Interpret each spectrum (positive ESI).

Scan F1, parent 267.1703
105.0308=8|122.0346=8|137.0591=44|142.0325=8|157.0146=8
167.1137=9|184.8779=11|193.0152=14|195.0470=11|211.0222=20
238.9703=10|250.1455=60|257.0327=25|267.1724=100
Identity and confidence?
Ion C14H23N2O3+, likely [M+H]+ of C14H22N2O3; structure open. RT = 56 s

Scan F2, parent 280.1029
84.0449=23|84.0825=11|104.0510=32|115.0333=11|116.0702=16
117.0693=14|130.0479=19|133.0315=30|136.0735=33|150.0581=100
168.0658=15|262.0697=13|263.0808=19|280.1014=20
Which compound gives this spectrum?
Small ions: 116.0702 C5H10NO2+, 84.0449 C4H6NO+. Possible markers: 84.0449 (glutamate or glutamine fragment). RT = 36 s

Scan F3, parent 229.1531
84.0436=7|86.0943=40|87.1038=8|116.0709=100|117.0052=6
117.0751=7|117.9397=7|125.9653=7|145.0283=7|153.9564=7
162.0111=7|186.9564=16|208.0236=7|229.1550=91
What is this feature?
Ion C11H21N2O3+, likely [M+H]+ of C11H20N2O3; structure open. A better scan would help confirm this. RT = 58 s.
Fragment ions: 229.1550 C11H21N2O3+ (precursor); 116.0709 C5H10NO2+; 84.0436 C4H6NO+
Structure candidates for C11H20N2O3 [M+H]+, most likely first: 0.16 H-Ile-Pro-OH, CCC(C)C(N)C(=O)N1CCCC1C(=O)O; 0.11 Leucylproline, CC(C)CC(N)C(=O)N1CCCC1C(=O)O; 0.73 not listed

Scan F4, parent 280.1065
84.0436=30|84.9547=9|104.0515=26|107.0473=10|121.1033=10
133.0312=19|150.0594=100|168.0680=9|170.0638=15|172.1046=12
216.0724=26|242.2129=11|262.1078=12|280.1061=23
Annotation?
Unknown. RT = 35 s

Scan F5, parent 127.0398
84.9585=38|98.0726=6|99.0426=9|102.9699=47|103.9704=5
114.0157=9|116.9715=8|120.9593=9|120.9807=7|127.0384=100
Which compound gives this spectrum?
Tentative composition C6H7O3+. A better scan would help confirm this. RT = 42 s

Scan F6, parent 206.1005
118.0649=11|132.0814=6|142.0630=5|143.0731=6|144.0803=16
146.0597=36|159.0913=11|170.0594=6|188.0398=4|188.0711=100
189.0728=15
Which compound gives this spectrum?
Small ions: 144.0803 C10H10N+, 132.0814 C9H10N+, 118.0649 C8H8N+. RT = 56 s

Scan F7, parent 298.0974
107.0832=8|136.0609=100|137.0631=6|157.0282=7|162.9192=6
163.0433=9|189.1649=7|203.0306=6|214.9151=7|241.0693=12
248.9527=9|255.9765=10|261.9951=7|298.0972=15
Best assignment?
[M+H]+ of C11H15N5O3S; best candidate, uncertain: 5'-methylthioadenosine, CSCC1OC(n2cnc3c(N)ncnc32)C(O)C1O. Likely class: 5'-deoxyribonucleosides. RT = 62 s.
Fragment ions: 298.0972 C11H16N5O3S+ (precursor); 163.0433 C6H11O3S+; 136.0609 C5H6N5+
Structure candidates for C11H15N5O3S [M+H]+, most likely first: 0.56 5'-methylthioadenosine, CSCC1OC(n2cnc3c(N)ncnc32)C(O)C1O; 0.03 CSC1C(O)C(CO)OC1n1cnc2c(N)ncnc21; 0.41 not listed

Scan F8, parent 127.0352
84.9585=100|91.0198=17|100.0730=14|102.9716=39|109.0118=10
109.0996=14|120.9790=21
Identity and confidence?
Reads as inorganic or metal-containing ion. RT = 46 s

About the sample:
Source: Homo sapiens
Instrument: impact
Time: day 0
Clinical group: healthy
Material: feces
Extract: ethanol-water (9:1)
Method: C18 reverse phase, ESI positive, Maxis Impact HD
Dataset: Malawi Legume Study
